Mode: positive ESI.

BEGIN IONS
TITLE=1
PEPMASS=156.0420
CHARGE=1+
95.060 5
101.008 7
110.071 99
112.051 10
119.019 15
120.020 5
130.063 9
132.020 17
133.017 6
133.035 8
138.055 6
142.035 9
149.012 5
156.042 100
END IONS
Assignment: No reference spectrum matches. No formula scored well. Fragments with one fitting formula: 112.051 C4H6N3O+. Retention 19 s.

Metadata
Organism listed for the study: Homo sapiens
MS platform: Q Exactive
Study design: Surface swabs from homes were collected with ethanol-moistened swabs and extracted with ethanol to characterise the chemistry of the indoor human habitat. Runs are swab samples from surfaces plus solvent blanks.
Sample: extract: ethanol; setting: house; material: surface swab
Dataset: Homechem LCMS data
Accession: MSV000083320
